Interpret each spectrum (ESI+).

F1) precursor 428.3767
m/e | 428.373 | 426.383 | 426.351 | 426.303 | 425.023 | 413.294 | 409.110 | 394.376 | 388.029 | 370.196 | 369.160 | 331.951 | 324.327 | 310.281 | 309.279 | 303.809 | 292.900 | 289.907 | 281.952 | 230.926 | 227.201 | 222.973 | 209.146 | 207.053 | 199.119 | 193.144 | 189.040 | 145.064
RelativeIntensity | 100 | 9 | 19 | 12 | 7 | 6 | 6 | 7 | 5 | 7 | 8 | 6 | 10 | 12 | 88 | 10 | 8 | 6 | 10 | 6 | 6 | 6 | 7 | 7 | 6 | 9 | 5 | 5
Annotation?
Composition C25H50NO4+; not identified further. This scan alone may not settle the call. RT 376 s.
Assigned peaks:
145.064: C10H9O+
193.144: C9H21O4+
227.201: C14H27O2+
309.279: C20H37O2+ (loss of C5H13NO2)
324.327: C21H42NO+ (loss of C4H8O3)
428.373: C25H50NO4+ precursor

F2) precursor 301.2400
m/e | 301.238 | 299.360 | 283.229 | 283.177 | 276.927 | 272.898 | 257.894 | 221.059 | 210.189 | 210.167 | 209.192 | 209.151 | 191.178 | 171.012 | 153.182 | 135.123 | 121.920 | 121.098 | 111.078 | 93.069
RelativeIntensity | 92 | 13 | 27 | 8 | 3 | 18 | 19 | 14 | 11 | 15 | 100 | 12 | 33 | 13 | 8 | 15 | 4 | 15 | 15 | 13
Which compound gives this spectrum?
C17H33O4+; most likely C17H32O4 as [M+H]+. No structure assigned. This scan alone may not settle the call. RT 361 s.
Assigned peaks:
93.069: C7H9+
191.178: C14H23+ (loss of C3H10O4)
209.192: C14H25O+ (loss of C3H8O3)
283.229: C17H31O3+ (loss of H2O)
301.238: C17H33O4+ precursor

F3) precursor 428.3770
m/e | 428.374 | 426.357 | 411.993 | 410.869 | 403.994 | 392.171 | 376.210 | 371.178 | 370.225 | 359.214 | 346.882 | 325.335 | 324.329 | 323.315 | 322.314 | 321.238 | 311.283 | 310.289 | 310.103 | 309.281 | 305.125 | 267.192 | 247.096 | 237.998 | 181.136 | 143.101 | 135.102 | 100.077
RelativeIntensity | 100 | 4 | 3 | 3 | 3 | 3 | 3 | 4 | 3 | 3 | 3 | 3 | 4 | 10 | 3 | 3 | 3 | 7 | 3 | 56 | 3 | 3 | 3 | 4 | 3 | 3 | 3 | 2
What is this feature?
C25H50NO4+; most likely C25H50NO4 as [M]+. No structure assigned. This scan alone may not settle the call. RT 372 s.
Possible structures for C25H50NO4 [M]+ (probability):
CCCCCCCCC=CCCCCCCCC(=O)OCC[N+](C)(CCO)CCO: 34%
none of these: 66%
Assigned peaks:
100.077: C5H10NO+
135.102: C6H15O3+
309.281: C20H37O2+ (loss of C5H13NO2)
322.314: C21H40NO+ (loss of C4H10O3)
324.329: C21H42NO+ (loss of C4H8O3)
428.374: C25H50NO4+ precursor

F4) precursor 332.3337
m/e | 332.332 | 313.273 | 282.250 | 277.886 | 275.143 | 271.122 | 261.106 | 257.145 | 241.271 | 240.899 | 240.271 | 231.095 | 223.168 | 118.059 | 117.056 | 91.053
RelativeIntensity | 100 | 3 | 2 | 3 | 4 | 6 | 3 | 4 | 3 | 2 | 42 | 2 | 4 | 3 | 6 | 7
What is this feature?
[M]+ of C23H42N: Benzyl-dimethyl-tetradecylammonium, CCCCCCCCCCCCCC[N+](C)(C)Cc1ccccc1, or an isomer much like it. Likely class: Benzene and substituted derivatives. This scan alone may not settle the call. RT 376 s.
Possible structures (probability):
Benzyl-dimethyl-tetradecylammonium, CCCCCCCCCCCCCC[N+](C)(C)Cc1ccccc1 as [M]+: 39%
Piptamine(antibiotic), CCCCCCCCCCCCCCCN(C)Cc1ccccc1 as [M+H]+: 4%
none of these: 57%
Assigned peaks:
91.053: C7H7+
240.271: C16H34N+ (loss of C7H8)
332.332: C23H42N+ precursor

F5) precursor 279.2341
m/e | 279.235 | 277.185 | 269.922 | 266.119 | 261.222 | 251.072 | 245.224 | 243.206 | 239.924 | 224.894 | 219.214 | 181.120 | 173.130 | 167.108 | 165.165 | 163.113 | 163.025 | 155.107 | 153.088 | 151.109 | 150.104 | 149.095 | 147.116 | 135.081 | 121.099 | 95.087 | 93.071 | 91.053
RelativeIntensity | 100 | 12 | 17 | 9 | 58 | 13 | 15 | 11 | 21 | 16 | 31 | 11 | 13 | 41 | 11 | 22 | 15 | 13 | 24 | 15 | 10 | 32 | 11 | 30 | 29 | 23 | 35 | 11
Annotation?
A weak lead: FA 18:3, C18H30O2, [M+H]+. RT 380 s.
Assigned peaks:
91.053: C7H7+ (loss of C11H24O2)
93.071: C7H9+ (loss of C11H22O2)
95.087: C7H11+ (loss of C11H20O2)
135.081: C9H11O+ (loss of C9H20O)
147.116: C11H15+ (loss of C7H16O2)
149.095: C10H13O+ (loss of C8H18O)
155.107: C9H15O2+ (loss of C9H16)
163.113: C11H15O+ (loss of C7H16O)
165.165: C12H21+ (loss of C6H10O2)
167.108: C10H15O2+ (loss of C8H16)
261.222: C18H29O+ (loss of H2O)
279.235: C18H31O2+ precursor

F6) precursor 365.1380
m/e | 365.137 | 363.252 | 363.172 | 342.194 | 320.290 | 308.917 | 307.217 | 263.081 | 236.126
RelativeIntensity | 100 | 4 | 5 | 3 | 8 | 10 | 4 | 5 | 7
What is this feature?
Tentative composition C20H22NaO5+. Another ion of the same compound would help confirm this. RT 368 s.

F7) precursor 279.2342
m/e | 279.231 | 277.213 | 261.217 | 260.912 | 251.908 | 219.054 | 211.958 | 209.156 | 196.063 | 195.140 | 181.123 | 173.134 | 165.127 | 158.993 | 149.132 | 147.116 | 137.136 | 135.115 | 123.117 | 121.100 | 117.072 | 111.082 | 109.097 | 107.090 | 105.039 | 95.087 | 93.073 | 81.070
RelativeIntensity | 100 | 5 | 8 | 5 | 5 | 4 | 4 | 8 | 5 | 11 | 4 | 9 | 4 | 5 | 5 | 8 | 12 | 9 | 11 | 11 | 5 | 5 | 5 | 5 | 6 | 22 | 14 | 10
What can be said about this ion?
Tentative composition C18H31O2+. RT 355 s.

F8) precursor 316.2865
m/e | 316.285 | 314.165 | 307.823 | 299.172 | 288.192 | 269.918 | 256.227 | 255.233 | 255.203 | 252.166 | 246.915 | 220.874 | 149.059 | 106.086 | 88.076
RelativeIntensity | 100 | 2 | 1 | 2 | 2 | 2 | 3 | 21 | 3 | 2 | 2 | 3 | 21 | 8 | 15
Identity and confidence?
C18H38NO3+; most likely C18H37NO3 as [M+H]+. No structure assigned. Likely class: Fatty Acyls. RT 326 s.
Possible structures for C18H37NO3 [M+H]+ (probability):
N,N-bis(2-hydroxyethyl)tetradecanamide, CCCCCCCCCCCCCC(=O)N(CCO)CCO: 13%
2-(2-hydroxyethylamino)ethyl tetradecanoate, CCCCCCCCCCCCCC(=O)OCCNCCO: 12%
none of these: 75%
Assigned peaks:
88.076: C4H10NO+
106.086: C4H12NO2+
255.233: C16H31O2+ (loss of C2H7NO)
256.227: C15H30NO2+ (loss of C3H8O)
316.285: C18H38NO3+ precursor

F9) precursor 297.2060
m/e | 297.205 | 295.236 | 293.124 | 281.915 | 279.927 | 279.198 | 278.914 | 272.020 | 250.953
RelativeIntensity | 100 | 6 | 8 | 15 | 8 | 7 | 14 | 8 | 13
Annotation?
Tentative composition C15H30NaO4+. Another ion of the same compound would help confirm this. RT 344 s.

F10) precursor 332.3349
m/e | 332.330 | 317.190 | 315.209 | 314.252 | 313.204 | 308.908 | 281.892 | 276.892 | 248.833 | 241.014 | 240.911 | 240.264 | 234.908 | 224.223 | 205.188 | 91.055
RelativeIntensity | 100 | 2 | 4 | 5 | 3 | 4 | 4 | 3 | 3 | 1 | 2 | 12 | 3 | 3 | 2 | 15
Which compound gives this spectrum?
Composition C23H42N+; not identified further. This scan alone may not settle the call. RT 378 s.

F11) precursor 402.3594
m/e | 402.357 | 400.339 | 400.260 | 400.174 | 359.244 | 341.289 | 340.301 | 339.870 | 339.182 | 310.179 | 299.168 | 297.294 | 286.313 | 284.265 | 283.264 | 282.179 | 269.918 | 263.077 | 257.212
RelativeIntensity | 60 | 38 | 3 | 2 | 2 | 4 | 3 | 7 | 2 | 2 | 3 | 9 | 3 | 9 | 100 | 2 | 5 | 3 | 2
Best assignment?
[M]+ of C23H48NO4; a weak lead is 2-hexadecanoyloxyethyl-bis(2-hydroxyethyl)-methylazanium, CCCCCCCCCCCCCCCC(=O)OCC[N+](C)(CCO)CCO or something close to it. This scan alone may not settle the call. RT 367 s.
Possible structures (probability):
2-hexadecanoyloxyethyl-bis(2-hydroxyethyl)-methylazanium, CCCCCCCCCCCCCCCC(=O)OCC[N+](C)(CCO)CCO as [M]+: 64%
2-[2-[2-(methylamino)ethoxy]ethoxy]ethyl hexadecanoate, CCCCCCCCCCCCCCCC(=O)OCCOCCOCCNC as [M+H]+: 3%
none of these: 33%
Assigned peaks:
283.264: C18H35O2+ (loss of C5H13NO2)
402.357: C23H48NO4+ precursor

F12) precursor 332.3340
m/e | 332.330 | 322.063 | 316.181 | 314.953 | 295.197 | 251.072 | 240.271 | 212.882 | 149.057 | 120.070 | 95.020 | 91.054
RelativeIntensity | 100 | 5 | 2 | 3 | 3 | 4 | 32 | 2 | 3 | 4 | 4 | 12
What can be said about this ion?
[M]+ of C23H42N; a weak lead is Benzyl-dimethyl-tetradecylammonium, CCCCCCCCCCCCCC[N+](C)(C)Cc1ccccc1 or something close to it. Likely class: Benzene and substituted derivatives. RT 377 s.
Possible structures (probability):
Benzyl-dimethyl-tetradecylammonium, CCCCCCCCCCCCCC[N+](C)(C)Cc1ccccc1 as [M]+: 56%
N-benzyl-14-methylpentadecan-1-amine, CC(C)CCCCCCCCCCCCCNCc1ccccc1 as [M+H]+: 3%
none of these: 41%
Assigned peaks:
91.054: C7H7+
240.271: C16H34N+ (loss of C7H8)
332.330: C23H42N+ precursor

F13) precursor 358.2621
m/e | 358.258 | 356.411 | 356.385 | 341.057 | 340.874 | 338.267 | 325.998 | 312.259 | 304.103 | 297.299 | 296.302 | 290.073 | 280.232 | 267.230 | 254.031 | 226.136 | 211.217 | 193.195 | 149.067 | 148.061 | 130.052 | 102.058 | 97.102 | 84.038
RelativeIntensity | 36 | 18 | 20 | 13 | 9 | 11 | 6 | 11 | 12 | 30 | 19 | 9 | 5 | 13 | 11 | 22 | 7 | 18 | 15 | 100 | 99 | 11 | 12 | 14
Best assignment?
[M+H]+ of C19H35NO5; a weak lead is 2-(tetradecanoylamino)pentanedioic acid, CCCCCCCCCCCCCC(=O)NC(CCC(=O)O)C(=O)O or something close to it. RT 353 s.

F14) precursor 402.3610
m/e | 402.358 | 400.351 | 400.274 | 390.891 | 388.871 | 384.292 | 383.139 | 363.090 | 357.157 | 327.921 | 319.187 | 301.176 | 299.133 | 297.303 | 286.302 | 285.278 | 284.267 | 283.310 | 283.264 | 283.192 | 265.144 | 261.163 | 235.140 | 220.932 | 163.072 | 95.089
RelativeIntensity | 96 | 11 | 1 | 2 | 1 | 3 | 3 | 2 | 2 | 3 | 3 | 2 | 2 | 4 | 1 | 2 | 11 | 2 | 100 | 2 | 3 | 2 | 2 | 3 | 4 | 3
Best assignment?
[M]+ of C23H48NO4; a weak lead is 2-hexadecanoyloxyethyl-bis(2-hydroxyethyl)-methylazanium, CCCCCCCCCCCCCCCC(=O)OCC[N+](C)(CCO)CCO or something close to it. This scan alone may not settle the call. RT 364 s.
Possible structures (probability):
2-hexadecanoyloxyethyl-bis(2-hydroxyethyl)-methylazanium, CCCCCCCCCCCCCCCC(=O)OCC[N+](C)(CCO)CCO as [M]+: 61%
2-[2-[2-(methylamino)ethoxy]ethoxy]ethyl hexadecanoate, CCCCCCCCCCCCCCCC(=O)OCCOCCOCCNC as [M+H]+: 3%
none of these: 36%
Assigned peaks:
283.264: C18H35O2+ (loss of C5H13NO2)

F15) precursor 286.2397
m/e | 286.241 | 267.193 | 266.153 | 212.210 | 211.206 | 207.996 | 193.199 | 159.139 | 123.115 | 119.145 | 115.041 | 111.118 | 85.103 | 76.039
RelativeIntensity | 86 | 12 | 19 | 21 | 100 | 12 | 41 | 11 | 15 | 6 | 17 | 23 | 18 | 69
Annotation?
Likely Gly-C14:0, CCCCCCCCCCCCCC(=O)NCC(=O)O or a close isomer (C16H31NO3, [M+H]+). Likely class: Carboxylic acids and derivatives. RT 367 s.
Possible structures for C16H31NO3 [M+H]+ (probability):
Gly-C14:0, CCCCCCCCCCCCCC(=O)NCC(=O)O: 82%
none of these: 18%
Assigned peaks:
76.039: C2H6NO2+
85.103: C6H13+
111.118: C8H15+ (loss of C8H17NO3)
115.041: C5H7O3+ (loss of C11H25N)
159.139: C9H19O2+ (loss of C7H13NO)
211.206: C14H27O+ (loss of C2H5NO2)
286.241: C16H32NO3+ precursor

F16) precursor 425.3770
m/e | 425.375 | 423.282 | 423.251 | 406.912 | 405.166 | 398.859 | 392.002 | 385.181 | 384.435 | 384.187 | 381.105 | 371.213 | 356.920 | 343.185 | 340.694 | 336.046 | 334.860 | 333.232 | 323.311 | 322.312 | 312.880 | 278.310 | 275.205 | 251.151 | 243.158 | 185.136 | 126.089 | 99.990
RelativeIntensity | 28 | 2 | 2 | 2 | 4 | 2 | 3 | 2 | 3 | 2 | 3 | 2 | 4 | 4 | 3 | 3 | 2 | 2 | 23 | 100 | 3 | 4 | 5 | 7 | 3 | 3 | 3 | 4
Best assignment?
Tentative composition C25H49N2O3+. This scan alone may not settle the call. RT 365 s.
Possible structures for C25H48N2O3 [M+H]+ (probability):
CCCCCCCCC=CCCCCCCCC(=O)NCCC[N+](C)(C)CC(=O)[O-]: 27%
none of these: 73%
Assigned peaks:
322.312: C21H40NO+ (loss of C4H9NO2)
425.375: C25H49N2O3+ precursor

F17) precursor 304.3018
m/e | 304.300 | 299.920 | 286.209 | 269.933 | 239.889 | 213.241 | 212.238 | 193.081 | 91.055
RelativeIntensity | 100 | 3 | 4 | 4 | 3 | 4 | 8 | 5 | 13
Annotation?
Composition C21H38N+; not identified further. RT 343 s.

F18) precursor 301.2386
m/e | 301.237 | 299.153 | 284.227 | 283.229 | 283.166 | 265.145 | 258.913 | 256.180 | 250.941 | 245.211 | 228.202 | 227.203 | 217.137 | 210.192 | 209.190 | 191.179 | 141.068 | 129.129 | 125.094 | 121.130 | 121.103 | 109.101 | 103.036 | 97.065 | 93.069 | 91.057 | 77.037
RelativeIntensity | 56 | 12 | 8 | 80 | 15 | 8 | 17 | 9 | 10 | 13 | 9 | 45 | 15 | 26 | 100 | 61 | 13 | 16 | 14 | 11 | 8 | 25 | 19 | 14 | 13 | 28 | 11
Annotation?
C17H33O4+; most likely C17H32O4 as [M+H]+. No structure assigned. RT 360 s.
Assigned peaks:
77.037: C6H5+
93.069: C7H9+
97.065: C6H9O+
109.101: C8H13+ (loss of C9H20O4)
121.103: C9H13+ (loss of C8H20O4)
129.129: C8H17O+ (loss of C9H16O3)
191.179: C14H23+ (loss of C3H10O4)
209.190: C14H25O+ (loss of C3H8O3)
227.203: C14H27O2+ (loss of C3H6O2)
245.211: C14H29O3+ (loss of C3H4O)
283.229: C17H31O3+ (loss of H2O)
301.237: C17H33O4+ precursor

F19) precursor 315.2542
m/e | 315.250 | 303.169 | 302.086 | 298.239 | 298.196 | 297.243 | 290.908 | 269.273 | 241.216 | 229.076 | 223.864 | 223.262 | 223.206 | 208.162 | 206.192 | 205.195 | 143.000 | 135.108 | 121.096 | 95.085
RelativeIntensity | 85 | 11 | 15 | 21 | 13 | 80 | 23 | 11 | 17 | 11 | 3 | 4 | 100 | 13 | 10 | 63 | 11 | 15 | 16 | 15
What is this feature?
A weak lead: MG 15:1, C18H34O4, [M+H]+. RT 381 s.
Assigned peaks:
95.085: C7H11+
205.195: C15H25+ (loss of C3H10O4)
223.206: C15H27O+ (loss of C3H8O3)
241.216: C15H29O2+ (loss of C3H6O2)
297.243: C18H33O3+ (loss of H2O)
315.250: C18H35O4+ precursor

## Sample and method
Source: Homo sapiens
Instrument: maXis
Material: facial skin swab
Extract: ethanol-water 1:1
Clinical group: healthy
Method: C18 reverse phase, ESI positive, maXis
Title: Shiseido skin samples
Tags: skin, beauty products
Repository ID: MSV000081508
